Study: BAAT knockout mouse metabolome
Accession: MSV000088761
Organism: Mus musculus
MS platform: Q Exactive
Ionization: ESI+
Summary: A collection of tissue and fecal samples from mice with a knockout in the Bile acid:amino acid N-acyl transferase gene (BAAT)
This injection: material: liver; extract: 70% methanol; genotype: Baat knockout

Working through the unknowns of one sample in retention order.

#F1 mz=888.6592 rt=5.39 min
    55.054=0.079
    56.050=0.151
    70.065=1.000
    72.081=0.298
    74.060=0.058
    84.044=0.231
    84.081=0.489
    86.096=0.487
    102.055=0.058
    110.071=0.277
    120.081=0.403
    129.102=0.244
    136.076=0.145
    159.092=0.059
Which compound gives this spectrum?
Small ions: 159.092 C10H11N2+, 136.076 C8H10NO+, 129.102 C6H13N2O+, 120.081 C8H10N+, 110.071 C5H8N3+, 102.055 C4H8NO2+, 86.096 C5H12N+, 84.081 C5H10N+, 84.044 C4H6NO+, 74.060 C3H8NO+, 72.081 C4H10N+, 70.065 C4H8N+, 56.050 C3H6N+, 55.054 C4H7+. Commonly read as 120.081 (phenylalanine immonium), 110.071 (histidine immonium), 86.096 (leucine or isoleucine immonium), though other structures fit.

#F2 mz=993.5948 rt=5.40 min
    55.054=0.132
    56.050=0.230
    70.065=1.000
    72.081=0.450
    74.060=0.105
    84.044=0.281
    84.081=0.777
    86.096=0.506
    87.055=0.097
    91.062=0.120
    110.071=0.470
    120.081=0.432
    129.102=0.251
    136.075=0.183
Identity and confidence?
Small ions: 120.081 C8H10N+, 110.071 C5H8N3+, 87.055 C3H7N2O+, 86.096 C5H12N+, 84.081 C5H10N+, 84.044 C4H6NO+, 74.060 C3H8NO+, 72.081 C4H10N+, 70.065 C4H8N+, 56.050 C3H6N+, 55.054 C4H7+. Commonly read as 120.081 (phenylalanine immonium), 110.071 (histidine immonium), 86.096 (leucine or isoleucine immonium), though other structures fit.

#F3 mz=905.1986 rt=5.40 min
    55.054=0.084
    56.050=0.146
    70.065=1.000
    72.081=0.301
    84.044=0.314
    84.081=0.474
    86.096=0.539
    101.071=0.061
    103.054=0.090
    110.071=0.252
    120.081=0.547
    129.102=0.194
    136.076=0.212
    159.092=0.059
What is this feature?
Small ions: 136.076 C8H10NO+, 129.102 C6H13N2O+, 120.081 C8H10N+, 110.071 C5H8N3+, 103.054 C8H7+, 101.071 C4H9N2O+, 86.096 C5H12N+, 84.081 C5H10N+, 84.044 C4H6NO+, 72.081 C4H10N+, 70.065 C4H8N+, 56.050 C3H6N+, 55.054 C4H7+. Commonly read as 136.076 (tyrosine immonium), 120.081 (phenylalanine immonium), 110.071 (histidine immonium), though other structures fit.

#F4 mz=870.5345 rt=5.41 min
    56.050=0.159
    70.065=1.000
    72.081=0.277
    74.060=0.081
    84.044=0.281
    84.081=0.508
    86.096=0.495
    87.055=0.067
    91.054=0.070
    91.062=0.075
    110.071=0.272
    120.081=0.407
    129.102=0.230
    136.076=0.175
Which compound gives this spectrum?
Small ions: 136.076 C8H10NO+, 129.102 C6H13N2O+, 120.081 C8H10N+, 110.071 C5H8N3+, 91.054 C7H7+, 87.055 C3H7N2O+, 86.096 C5H12N+, 84.081 C5H10N+, 84.044 C4H6NO+, 74.060 C3H8NO+, 72.081 C4H10N+, 70.065 C4H8N+, 56.050 C3H6N+. Commonly read as 136.076 (tyrosine immonium), 120.081 (phenylalanine immonium), 110.071 (histidine immonium), though other structures fit.

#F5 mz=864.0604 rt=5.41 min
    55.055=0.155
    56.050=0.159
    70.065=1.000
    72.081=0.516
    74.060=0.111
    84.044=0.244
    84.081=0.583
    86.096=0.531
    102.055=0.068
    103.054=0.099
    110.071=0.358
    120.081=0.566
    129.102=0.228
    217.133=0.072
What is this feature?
Small ions: 129.102 C6H13N2O+, 120.081 C8H10N+, 110.071 C5H8N3+, 103.054 C8H7+, 102.055 C4H8NO2+, 86.096 C5H12N+, 84.081 C5H10N+, 84.044 C4H6NO+, 74.060 C3H8NO+, 72.081 C4H10N+, 70.065 C4H8N+, 56.050 C3H6N+, 55.055 C4H7+. Commonly read as 120.081 (phenylalanine immonium), 110.071 (histidine immonium), 86.096 (leucine or isoleucine immonium), though other structures fit.

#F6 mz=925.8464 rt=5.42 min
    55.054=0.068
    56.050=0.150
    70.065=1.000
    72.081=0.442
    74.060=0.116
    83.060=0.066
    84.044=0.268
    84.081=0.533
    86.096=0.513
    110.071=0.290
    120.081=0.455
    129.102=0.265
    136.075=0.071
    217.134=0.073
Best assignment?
Small ions: 136.075 C8H10NO+, 129.102 C6H13N2O+, 120.081 C8H10N+, 110.071 C5H8N3+, 86.096 C5H12N+, 84.081 C5H10N+, 84.044 C4H6NO+, 83.060 C4H7N2+, 74.060 C3H8NO+, 72.081 C4H10N+, 70.065 C4H8N+, 56.050 C3H6N+, 55.054 C4H7+. Commonly read as 120.081 (phenylalanine immonium), 110.071 (histidine immonium), 86.096 (leucine or isoleucine immonium), though other structures fit.

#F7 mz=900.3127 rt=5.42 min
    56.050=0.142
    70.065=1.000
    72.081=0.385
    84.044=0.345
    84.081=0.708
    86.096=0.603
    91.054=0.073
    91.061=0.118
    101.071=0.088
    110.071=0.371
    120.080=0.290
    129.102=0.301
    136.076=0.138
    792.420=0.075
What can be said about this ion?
Small ions: 136.076 C8H10NO+, 129.102 C6H13N2O+, 120.080 C8H10N+, 101.071 C4H9N2O+, 91.054 C7H7+, 86.096 C5H12N+, 84.081 C5H10N+, 84.044 C4H6NO+, 72.081 C4H10N+, 70.065 C4H8N+, 56.050 C3H6N+. Commonly read as 120.080 (phenylalanine immonium), 86.096 (leucine or isoleucine immonium), 84.081 (lysine or pipecolate immonium), though other structures fit.

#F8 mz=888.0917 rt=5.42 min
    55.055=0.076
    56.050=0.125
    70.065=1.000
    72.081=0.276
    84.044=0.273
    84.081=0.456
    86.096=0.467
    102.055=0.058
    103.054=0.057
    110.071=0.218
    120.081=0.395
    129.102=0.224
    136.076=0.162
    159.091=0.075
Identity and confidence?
Small ions: 159.091 C10H11N2+, 136.076 C8H10NO+, 129.102 C6H13N2O+, 120.081 C8H10N+, 110.071 C5H8N3+, 103.054 C8H7+, 102.055 C4H8NO2+, 86.096 C5H12N+, 84.081 C5H10N+, 84.044 C4H6NO+, 72.081 C4H10N+, 70.065 C4H8N+, 56.050 C3H6N+, 55.055 C4H7+. Commonly read as 136.076 (tyrosine immonium), 120.081 (phenylalanine immonium), 110.071 (histidine immonium), though other structures fit.

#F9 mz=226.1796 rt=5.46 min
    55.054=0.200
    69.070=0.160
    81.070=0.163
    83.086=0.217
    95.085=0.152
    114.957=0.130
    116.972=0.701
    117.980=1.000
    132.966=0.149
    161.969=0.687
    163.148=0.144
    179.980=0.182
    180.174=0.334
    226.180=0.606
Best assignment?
Ion formula probably C13H24NO2+. Some main peaks are unassigned, so the spectrum may be mixed.

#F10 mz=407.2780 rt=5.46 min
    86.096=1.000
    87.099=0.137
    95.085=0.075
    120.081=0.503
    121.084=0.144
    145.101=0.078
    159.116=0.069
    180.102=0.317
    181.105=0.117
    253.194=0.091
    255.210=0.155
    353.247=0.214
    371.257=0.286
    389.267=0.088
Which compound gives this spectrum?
Losses from the precursor: 2 H2O to 371.257, 3 H2O to 353.247. Small ions: 159.116 C12H15+, 145.101 C11H13+, 120.081 C8H10N+, 95.085 C7H11+, 86.096 C5H12N+. Commonly read as 120.081 (phenylalanine immonium), 86.096 (leucine or isoleucine immonium), though other structures fit.

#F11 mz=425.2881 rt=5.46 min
    93.070=0.262 <C7H9+>
    105.070=0.256 <C8H9+>
    107.085=0.257 <C8H11+>
    119.085=0.208 <C9H11+>
    145.101=0.321 <C11H13+>
    147.117=0.240 <C11H15+>
    159.116=0.252 <C12H15+>
    185.132=0.245 <C14H17+>
    253.195=0.559
    255.210=1.000
    283.241=0.259 <C21H31+>
    353.246=0.858 <C24H33O2+ (loss of H8O4)>
    371.257=0.971 <C24H35O3+ (loss of 3 H2O)>
    389.268=0.356 <C24H37O4+ (loss of 2 H2O)>
What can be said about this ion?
Ion C24H41O6+, likely [M+H]+ of C24H40O6; structure open. Estimated probability 0.92.

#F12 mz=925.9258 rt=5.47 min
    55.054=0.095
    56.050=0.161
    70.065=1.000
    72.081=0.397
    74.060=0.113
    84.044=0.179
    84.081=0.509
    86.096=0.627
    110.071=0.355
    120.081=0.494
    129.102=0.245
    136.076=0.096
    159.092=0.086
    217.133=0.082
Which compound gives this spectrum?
Small ions: 159.092 C10H11N2+, 136.076 C8H10NO+, 129.102 C6H13N2O+, 120.081 C8H10N+, 110.071 C5H8N3+, 86.096 C5H12N+, 84.081 C5H10N+, 84.044 C4H6NO+, 74.060 C3H8NO+, 72.081 C4H10N+, 70.065 C4H8N+, 56.050 C3H6N+, 55.054 C4H7+. Commonly read as 120.081 (phenylalanine immonium), 110.071 (histidine immonium), 86.096 (leucine or isoleucine immonium), though other structures fit.

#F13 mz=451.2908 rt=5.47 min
    71.889=0.025
    86.096=1.000 <C5H12N+>
    120.081=0.522 <C8H10N+>
    121.065=0.035
    180.102=0.521 <C10H14NO2+>
    227.139=0.138 <C11H19N2O3+>
    293.186=0.128 <C16H25N2O3+>
    406.233=0.042 <C21H32N3O5+ (loss of C2H7N)>
Best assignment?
Ion formula probably C23H39N4O5+. This ion alone may not settle the call. Estimated probability 0.65.

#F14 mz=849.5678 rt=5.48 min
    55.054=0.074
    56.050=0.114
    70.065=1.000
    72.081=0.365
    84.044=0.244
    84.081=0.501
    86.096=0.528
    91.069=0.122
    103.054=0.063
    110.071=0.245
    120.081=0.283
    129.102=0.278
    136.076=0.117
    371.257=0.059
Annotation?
Small ions: 136.076 C8H10NO+, 120.081 C8H10N+, 110.071 C5H8N3+, 103.054 C8H7+, 86.096 C5H12N+, 84.081 C5H10N+, 84.044 C4H6NO+, 72.081 C4H10N+, 70.065 C4H8N+, 56.050 C3H6N+, 55.054 C4H7+. Commonly read as 120.081 (phenylalanine immonium), 110.071 (histidine immonium), 86.096 (leucine or isoleucine immonium), though other structures fit.

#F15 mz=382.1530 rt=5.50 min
    68.920=0.022
    69.070=0.070 <C5H9+ (*CC=C(C)C)>
    88.076=0.028
    91.069=0.053
    134.046=0.052 <C5H4N5+>
    165.022=0.028
    182.049=1.000 <C6H8N5S+>
    194.050=0.227 <C7H8N5S+>
    250.111=0.829 <C11H16N5S+ (*n1cnc2c(NCC=C(C)C)nc(SC)nc21)>
    298.926=0.028
    365.150=0.032
    368.331=0.028
    382.153=0.850 <precursor>
Best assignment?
[M+H]+ of C16H23N5O4S, probably CSc1nc(NCC=C(C)C)c2ncn(C3OC(CO)C(O)C3O)c2n1. Estimated probability 0.78.
Candidates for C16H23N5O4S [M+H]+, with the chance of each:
78% CSc1nc(NCC=C(C)C)c2ncn(C3OC(CO)C(O)C3O)c2n1
22% not listed

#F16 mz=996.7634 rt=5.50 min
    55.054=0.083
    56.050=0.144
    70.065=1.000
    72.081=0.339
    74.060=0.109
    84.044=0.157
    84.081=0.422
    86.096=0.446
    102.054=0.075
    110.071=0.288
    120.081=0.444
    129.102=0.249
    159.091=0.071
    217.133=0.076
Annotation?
Small ions: 159.091 C10H11N2+, 129.102 C6H13N2O+, 120.081 C8H10N+, 110.071 C5H8N3+, 102.054 C4H8NO2+, 86.096 C5H12N+, 84.081 C5H10N+, 84.044 C4H6NO+, 74.060 C3H8NO+, 72.081 C4H10N+, 70.065 C4H8N+, 56.050 C3H6N+, 55.054 C4H7+. Commonly read as 120.081 (phenylalanine immonium), 110.071 (histidine immonium), 86.096 (leucine or isoleucine immonium), though other structures fit.

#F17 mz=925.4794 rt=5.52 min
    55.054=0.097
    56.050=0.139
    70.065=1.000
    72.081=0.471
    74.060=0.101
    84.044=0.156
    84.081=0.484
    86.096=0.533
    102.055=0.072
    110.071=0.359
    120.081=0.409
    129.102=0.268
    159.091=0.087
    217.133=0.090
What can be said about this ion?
Small ions: 159.091 C10H11N2+, 120.081 C8H10N+, 102.055 C4H8NO2+, 86.096 C5H12N+, 84.081 C5H10N+, 84.044 C4H6NO+, 74.060 C3H8NO+, 72.081 C4H10N+, 70.065 C4H8N+, 56.050 C3H6N+, 55.054 C4H7+. Commonly read as 120.081 (phenylalanine immonium), 86.096 (leucine or isoleucine immonium), 84.081 (lysine or pipecolate immonium), though other structures fit.

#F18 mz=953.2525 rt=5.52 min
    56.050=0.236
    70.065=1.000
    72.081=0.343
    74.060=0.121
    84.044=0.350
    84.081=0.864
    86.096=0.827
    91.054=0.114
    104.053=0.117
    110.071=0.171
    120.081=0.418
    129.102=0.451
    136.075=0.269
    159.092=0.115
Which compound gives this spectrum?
Small ions: 159.092 C10H11N2+, 129.102 C6H13N2O+, 120.081 C8H10N+, 110.071 C5H8N3+, 91.054 C7H7+, 86.096 C5H12N+, 84.081 C5H10N+, 84.044 C4H6NO+, 74.060 C3H8NO+, 72.081 C4H10N+, 70.065 C4H8N+, 56.050 C3H6N+. Commonly read as 120.081 (phenylalanine immonium), 110.071 (histidine immonium), 86.096 (leucine or isoleucine immonium), though other structures fit.

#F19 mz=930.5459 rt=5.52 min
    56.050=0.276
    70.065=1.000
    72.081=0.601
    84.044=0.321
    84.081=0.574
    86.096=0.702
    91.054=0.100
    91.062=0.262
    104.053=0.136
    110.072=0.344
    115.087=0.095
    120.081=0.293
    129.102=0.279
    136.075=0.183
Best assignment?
Small ions: 129.102 C6H13N2O+, 120.081 C8H10N+, 115.087 C5H11N2O+, 91.054 C7H7+, 86.096 C5H12N+, 84.081 C5H10N+, 84.044 C4H6NO+, 72.081 C4H10N+, 70.065 C4H8N+, 56.050 C3H6N+. Commonly read as 120.081 (phenylalanine immonium), 86.096 (leucine or isoleucine immonium), 84.081 (lysine or pipecolate immonium), though other structures fit.

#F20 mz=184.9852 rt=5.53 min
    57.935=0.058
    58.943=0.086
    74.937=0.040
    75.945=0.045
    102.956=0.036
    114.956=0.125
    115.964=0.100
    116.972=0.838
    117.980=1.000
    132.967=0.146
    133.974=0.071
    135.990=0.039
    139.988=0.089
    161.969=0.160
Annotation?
Reads as inorganic or metal-containing ion. Estimated probability 0.80.

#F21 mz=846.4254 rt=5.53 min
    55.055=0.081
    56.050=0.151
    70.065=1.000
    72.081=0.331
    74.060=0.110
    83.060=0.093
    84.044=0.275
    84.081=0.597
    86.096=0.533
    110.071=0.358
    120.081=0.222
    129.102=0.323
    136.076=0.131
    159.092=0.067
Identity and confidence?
Small ions: 159.092 C10H11N2+, 136.076 C8H10NO+, 129.102 C6H13N2O+, 120.081 C8H10N+, 86.096 C5H12N+, 84.081 C5H10N+, 84.044 C4H6NO+, 83.060 C4H7N2+, 74.060 C3H8NO+, 72.081 C4H10N+, 70.065 C4H8N+, 56.050 C3H6N+, 55.055 C4H7+. Commonly read as 120.081 (phenylalanine immonium), 86.096 (leucine or isoleucine immonium), 84.081 (lysine or pipecolate immonium), though other structures fit.

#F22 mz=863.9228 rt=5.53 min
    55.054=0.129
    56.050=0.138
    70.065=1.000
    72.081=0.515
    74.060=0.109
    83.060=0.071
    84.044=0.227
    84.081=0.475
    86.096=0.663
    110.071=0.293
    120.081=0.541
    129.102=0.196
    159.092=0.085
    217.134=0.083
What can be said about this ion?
Small ions: 159.092 C10H11N2+, 129.102 C6H13N2O+, 120.081 C8H10N+, 110.071 C5H8N3+, 86.096 C5H12N+, 84.081 C5H10N+, 84.044 C4H6NO+, 83.060 C4H7N2+, 74.060 C3H8NO+, 72.081 C4H10N+, 70.065 C4H8N+, 56.050 C3H6N+, 55.054 C4H7+. Commonly read as 120.081 (phenylalanine immonium), 110.071 (histidine immonium), 86.096 (leucine or isoleucine immonium), though other structures fit.

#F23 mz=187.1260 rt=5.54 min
    55.054=0.121 <C4H7+>
    59.990=0.022
    83.085=0.268 <C6H11+ (*C1CCCCC1)>
    88.021=1.000 <C3H6NS+ (loss of C6H13N)>
    95.085=0.021
    105.048=0.038
    116.951=0.031
    118.967=0.189
    119.975=0.211
    123.080=0.022
    134.962=0.034
    142.069=0.035
    163.965=0.035
    187.126=0.363 <precursor>
Identity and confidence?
[M+H]+ of C9H18N2S, probably 3-cyclohexyl-1,1-dimethylthiourea, CN(C)C(=S)NC1CCCCC1. Class: Thioureas. Estimated probability 0.74.
Candidates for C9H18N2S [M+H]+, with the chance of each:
74% 3-cyclohexyl-1,1-dimethylthiourea, CN(C)C(=S)NC1CCCCC1
26% not listed

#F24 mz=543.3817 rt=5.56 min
    98.060=0.444 <C5H8NO+>
    100.075=0.110 <C5H10NO+>
    108.048=1.000 <C3H10NOS+>
    209.132=0.159
    227.142=0.120 <C16H19O+>
    295.242=0.136 <C22H31+>
    319.243=0.261
    337.252=0.300 <C16H37N2O3S+>
    380.294=0.578 <C26H38NO+>
    398.303=0.242 <C26H40NO2+>
    444.292=0.692 <C27H42NO2S+ (loss of C2H13NO3)>
    462.302=0.591 <C27H44NO3S+ (loss of C2H11NO2)>
    480.313=0.517 <C27H46NO4S+ (loss of C2H9NO)>
    498.324=0.479 <C27H48NO5S+ (loss of C2H7N)>
Annotation?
Ion C29H55N2O5S+, likely [M+NH4]+ of C29H51NO5S; structure open. Class: Steroids and steroid derivatives. Estimated probability 0.71.

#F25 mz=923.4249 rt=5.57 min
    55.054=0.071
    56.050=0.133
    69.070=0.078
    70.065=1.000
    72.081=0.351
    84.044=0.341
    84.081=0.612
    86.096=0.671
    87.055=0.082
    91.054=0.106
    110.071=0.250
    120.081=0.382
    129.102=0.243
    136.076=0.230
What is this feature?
Small ions: 136.076 C8H10NO+, 129.102 C6H13N2O+, 120.081 C8H10N+, 91.054 C7H7+, 87.055 C3H7N2O+, 86.096 C5H12N+, 84.081 C5H10N+, 84.044 C4H6NO+, 72.081 C4H10N+, 70.065 C4H8N+, 69.070 C5H9+, 56.050 C3H6N+, 55.054 C4H7+. Commonly read as 136.076 (tyrosine immonium), 120.081 (phenylalanine immonium), 86.096 (leucine or isoleucine immonium), though other structures fit.

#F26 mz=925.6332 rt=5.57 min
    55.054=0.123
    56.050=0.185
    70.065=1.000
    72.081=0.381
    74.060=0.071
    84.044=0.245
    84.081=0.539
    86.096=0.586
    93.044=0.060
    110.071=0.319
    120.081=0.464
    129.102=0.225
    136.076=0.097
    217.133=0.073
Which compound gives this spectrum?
Small ions: 136.076 C8H10NO+, 129.102 C6H13N2O+, 120.081 C8H10N+, 110.071 C5H8N3+, 93.044 C5H5N2+, 86.096 C5H12N+, 84.081 C5H10N+, 84.044 C4H6NO+, 74.060 C3H8NO+, 72.081 C4H10N+, 70.065 C4H8N+, 56.050 C3H6N+, 55.054 C4H7+. Commonly read as 120.081 (phenylalanine immonium), 110.071 (histidine immonium), 86.096 (leucine or isoleucine immonium), though other structures fit.

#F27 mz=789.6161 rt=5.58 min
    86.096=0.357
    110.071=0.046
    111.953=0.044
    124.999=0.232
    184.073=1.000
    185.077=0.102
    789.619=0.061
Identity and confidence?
A weak lead: PC 36:1, C44H86NO8P, [M+H]+. What was isolated is the M+1 isotope of that ion. Estimated probability 0.60.

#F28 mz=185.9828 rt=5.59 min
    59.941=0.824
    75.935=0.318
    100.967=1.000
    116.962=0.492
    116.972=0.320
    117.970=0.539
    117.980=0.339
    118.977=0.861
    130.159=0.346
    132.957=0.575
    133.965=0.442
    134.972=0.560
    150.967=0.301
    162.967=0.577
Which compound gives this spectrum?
Reads as inorganic or metal-containing ion. Estimated probability 0.80.

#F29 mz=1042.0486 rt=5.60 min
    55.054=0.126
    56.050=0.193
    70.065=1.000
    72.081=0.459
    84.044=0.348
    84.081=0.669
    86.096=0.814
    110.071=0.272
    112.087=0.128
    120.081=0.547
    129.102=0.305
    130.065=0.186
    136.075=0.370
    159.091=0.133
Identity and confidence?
Small ions: 159.091 C10H11N2+, 130.065 C9H8N+, 120.081 C8H10N+, 110.071 C5H8N3+, 86.096 C5H12N+, 84.081 C5H10N+, 84.044 C4H6NO+, 72.081 C4H10N+, 70.065 C4H8N+, 56.050 C3H6N+, 55.054 C4H7+. Commonly read as 130.065 (indole methylene), 120.081 (phenylalanine immonium), 110.071 (histidine immonium), though other structures fit.
